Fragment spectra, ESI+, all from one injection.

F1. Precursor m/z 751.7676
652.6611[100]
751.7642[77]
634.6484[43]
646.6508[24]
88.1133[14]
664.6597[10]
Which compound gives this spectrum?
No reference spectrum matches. Candidate ion formulas, none certain: C48H99N2O3+ (71% of fragment height). RT = 540 s

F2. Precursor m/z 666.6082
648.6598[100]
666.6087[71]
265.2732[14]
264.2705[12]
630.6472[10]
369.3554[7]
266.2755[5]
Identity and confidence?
Tentative composition C41H80NO5+. Another ion of the same compound would help confirm this. Much of the strong signal is not assigned to this ion. RT = 541 s

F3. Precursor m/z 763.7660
646.6512[100] "C43H84NO2+ loss of C6H15NO"
664.6634[33] "C43H86NO3+ loss of C6H13N"
763.7670[29] "C49H99N2O3+ (precursor)"
264.2699[16] "C18H34N+"
628.6407[9]
184.0737[3]
What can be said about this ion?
Ion C49H99N2O3+, likely [M+NH4]+ of C49H95NO3; structure open. (p = 0.75). RT = 542 s

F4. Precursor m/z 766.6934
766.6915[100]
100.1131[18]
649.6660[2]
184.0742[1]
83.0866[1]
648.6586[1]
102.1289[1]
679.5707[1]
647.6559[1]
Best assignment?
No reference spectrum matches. No confident formula. Fragments with one fitting formula: 100.1131 C6H14N+, 83.0866 C6H11+. RT = 542 s

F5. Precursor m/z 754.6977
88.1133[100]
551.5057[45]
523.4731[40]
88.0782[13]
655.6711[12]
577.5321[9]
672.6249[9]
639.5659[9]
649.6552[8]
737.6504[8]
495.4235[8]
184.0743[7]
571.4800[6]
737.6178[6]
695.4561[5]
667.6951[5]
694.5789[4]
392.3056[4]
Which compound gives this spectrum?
Tentative composition C46H92NO6+. This scan alone may not settle the call. RT = 544 s

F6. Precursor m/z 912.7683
912.7632[100] "C57H102NO7+ (precursor)"
895.7347[25]
877.7310[17] "C57H97O6+ loss of H2O + NH3"
615.4987[16] "C39H67O5+"
613.4823[12] "C39H65O5+"
601.5209[9] "C39H69O4+"
575.5051[7] "C37H67O4+"
599.5026[7] "C39H67O4+"
617.5172[4] "C39H69O5+"
577.5221[4] "C37H69O4+"
591.5023[3]
597.4895[2] "C39H65O4+"
621.4890[2]
277.2167[2] "C18H29O2+"
625.5207[1] "C41H69O4+"
589.4775[1]
595.4656[1]
285.2169[1]
What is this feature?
The ion is C57H102NO7+. Class: Glycerolipids. (p = 0.98). RT = 547 s

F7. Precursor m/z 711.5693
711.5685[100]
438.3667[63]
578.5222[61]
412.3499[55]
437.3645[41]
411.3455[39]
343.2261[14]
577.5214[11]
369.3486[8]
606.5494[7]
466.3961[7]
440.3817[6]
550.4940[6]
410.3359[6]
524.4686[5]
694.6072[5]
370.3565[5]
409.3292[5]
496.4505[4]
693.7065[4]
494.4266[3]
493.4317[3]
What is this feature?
The ion is C47H76NaO3+. Another ion of the same compound would help confirm this. RT = 550 s

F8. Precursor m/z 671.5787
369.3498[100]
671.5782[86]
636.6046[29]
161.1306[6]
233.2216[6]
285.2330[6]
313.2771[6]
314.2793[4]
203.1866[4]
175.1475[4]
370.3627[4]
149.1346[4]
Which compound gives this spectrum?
Tentative composition C47H75O2+. This scan alone may not settle the call. RT = 551 s

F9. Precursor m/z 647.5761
647.5784[100] "C45H75O2+ (precursor)"
369.3532[14] "C27H45+"
279.2325[5] "C18H31O2+"
367.3388[3]
359.2994[3]
441.2910[2]
371.3002[2]
477.4460[2] "C35H57+ loss of C10H18O2"
385.3114[1] "C26H41O2+"
403.2382[1]
535.4449[1]
549.4659[1] "C38H61O2+ loss of C7H14"
591.4008[1]
163.1499[1]
463.4178[1]
439.3574[1] "C30H47O2+"
159.1198[1]
287.2739[1] "C21H35+"
355.3335[1]
229.1941[1]
189.1667[1]
123.1159[1]
What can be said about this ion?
A weak lead: CE 18:3, C45H74O2, [M+H]+. This scan alone may not settle the call. (p = 0.51). RT = 553 s

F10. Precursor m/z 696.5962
696.5944[100] "C45H78NO4+ (precursor)"
581.5404[22]
661.6110[21]
369.3518[12] "C27H45+"
397.3674[11] "C25H49O3+"
339.2902[10] "C21H39O3+"
679.6148[2]
311.2197[1]
579.5265[1]
679.4313[1]
579.5472[1]
293.2082[1]
What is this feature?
Tentative composition C45H78NO4+. Class: Steroids and steroid derivatives. (p = 0.83). RT = 554 s

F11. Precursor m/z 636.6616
636.6679[100] "C42H86NO2+ (precursor)"
618.6547[26] "C42H84NO+ loss of H2O"
268.3003[20] "C18H38N+"
368.3905[7] "C24H50NO+"
286.3117[4] "C18H40NO+"
537.5342[1]
Best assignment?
[M+H]+ of C42H85NO2; a weak lead is N-[(2S,3R)-3-hydroxyoctadecan-2-yl]tetracosanamide, CCCCCCCCCCCCCCCCCCCCCCCC(=O)NC(C)C(O)CCCCCCCCCCCCCCC or something close to it. (p = 0.53). RT = 556 s.
Ranked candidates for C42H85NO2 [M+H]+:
  N-[(2S,3R)-3-hydroxyoctadecan-2-yl]tetracosanamide, CCCCCCCCCCCCCCCCCCCCCCCC(=O)NC(C)C(O)CCCCCCCCCCCCCCC, p=53%
  N-(1-hydroxyoctadecan-2-yl)tetracosanamide, CCCCCCCCCCCCCCCCCCCCCCCC(=O)NC(CO)CCCCCCCCCCCCCCCC, p=5%
  not listed, p=42%

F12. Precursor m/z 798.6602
798.6603[100] "C50H88NO6+ (precursor)"
575.5026[53] "C37H67O4+"
525.3940[18] "C34H53O4+"
501.3932[13] "C32H53O4+"
527.4072[3]
161.1316[3]
499.3791[2] "C32H51O4+"
391.2832[2]
Annotation?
Tentative composition C50H88NO6+. RT = 559 s

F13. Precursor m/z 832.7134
832.7170[100] "C48H99NO7P+ (precursor)"
521.4562[17]
184.0731[6] "C5H15NO4P+"
549.4876[4]
815.6747[4]
575.5032[3]
523.4733[3] "C33H63O4+"
88.1129[3] "C5H14N+"
100.1127[2] "C6H14N+"
773.5073[2]
573.4843[2]
649.5146[2] "C36H74O7P+ loss of C12H25N"
601.5161[2]
603.5335[1]
577.5171[1]
559.4356[1]
88.0767[1]
313.2757[1]
547.4669[1]
Annotation?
Tentative composition C48H99NO7P+. This scan alone may not settle the call. (p = 0.71). RT = 560 s

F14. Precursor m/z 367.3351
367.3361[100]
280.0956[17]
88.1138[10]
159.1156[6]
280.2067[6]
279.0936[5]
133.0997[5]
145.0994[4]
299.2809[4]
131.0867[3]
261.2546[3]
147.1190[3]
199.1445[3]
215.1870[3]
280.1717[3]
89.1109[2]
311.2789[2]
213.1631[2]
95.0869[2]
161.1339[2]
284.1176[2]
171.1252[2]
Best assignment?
Tentative composition C27H43+. This scan alone may not settle the call. RT = 563 s

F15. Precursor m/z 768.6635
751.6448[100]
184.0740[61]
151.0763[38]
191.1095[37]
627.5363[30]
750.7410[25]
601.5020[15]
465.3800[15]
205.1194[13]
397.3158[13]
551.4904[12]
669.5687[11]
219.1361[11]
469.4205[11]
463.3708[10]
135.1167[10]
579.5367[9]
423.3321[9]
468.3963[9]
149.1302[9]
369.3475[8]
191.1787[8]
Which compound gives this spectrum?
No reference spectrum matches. No confident formula. Fragments with one fitting formula: 151.0763 C9H11O2+, 135.1167 C10H15+. RT = 567 s

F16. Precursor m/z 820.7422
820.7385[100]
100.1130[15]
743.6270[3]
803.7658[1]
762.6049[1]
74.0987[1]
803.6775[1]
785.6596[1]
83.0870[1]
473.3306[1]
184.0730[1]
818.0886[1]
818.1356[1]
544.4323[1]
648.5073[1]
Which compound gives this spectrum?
Tentative composition C51H98NO6+. This scan alone may not settle the call. (p = 0.83). RT = 568 s

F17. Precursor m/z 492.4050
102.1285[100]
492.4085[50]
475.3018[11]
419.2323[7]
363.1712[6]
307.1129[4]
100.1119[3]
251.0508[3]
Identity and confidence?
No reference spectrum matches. Candidate ion formulas, none certain: C30H54NO4+ (40% of fragment height). Top candidate: [M+H]+ of C30H53NO4. Fragments with one fitting formula: 102.1285 C6H16N+. RT = 568 s

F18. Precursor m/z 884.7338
884.7450[100] "C55H98NO7+ (precursor)"
575.5057[47] "C37H67O4+"
573.4890[19] "C37H65O4+"
867.7080[15] "C55H95O7+ loss of NH3"
625.5177[4] "C41H69O4+"
611.4676[2] "C39H63O5+"
549.4949[2]
849.6966[2]
184.0749[2]
Best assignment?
Tentative composition C55H98NO7+. RT = 570 s

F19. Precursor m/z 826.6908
826.6884[100] "C52H92NO6+ (precursor)"
603.5335[43] "C39H71O4+"
527.4105[11] "C34H55O4+"
525.3934[9] "C34H53O4+"
529.4261[6] "C34H57O4+"
821.6635[3]
161.1339[2]
184.0733[2]
Annotation?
Tentative composition C52H92NO6+. RT = 577 s

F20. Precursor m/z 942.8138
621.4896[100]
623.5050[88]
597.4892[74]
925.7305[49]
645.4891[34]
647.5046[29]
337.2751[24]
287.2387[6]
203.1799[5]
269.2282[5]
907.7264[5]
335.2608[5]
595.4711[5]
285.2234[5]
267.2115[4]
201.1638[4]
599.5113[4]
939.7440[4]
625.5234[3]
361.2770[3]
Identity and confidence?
The ion is C57H109NNaO7+. Another ion of the same compound would help confirm this. RT = 580 s

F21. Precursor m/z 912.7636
912.7703[100] "C57H102NO7+ (precursor)"
601.5193[79] "C39H69O4+"
603.5352[42] "C39H71O4+"
895.7381[24] "C57H99O7+ loss of NH3"
613.4825[6] "C39H65O5+"
88.1130[4]
599.5010[3]
625.5170[3]
615.4988[3]
Which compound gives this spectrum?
Tentative composition C57H102NO7+. RT = 585 s

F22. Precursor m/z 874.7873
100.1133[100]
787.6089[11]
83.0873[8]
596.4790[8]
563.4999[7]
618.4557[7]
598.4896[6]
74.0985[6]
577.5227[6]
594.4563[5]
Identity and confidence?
Tentative composition C55H104NO6+. This scan alone may not settle the call. RT = 588 s

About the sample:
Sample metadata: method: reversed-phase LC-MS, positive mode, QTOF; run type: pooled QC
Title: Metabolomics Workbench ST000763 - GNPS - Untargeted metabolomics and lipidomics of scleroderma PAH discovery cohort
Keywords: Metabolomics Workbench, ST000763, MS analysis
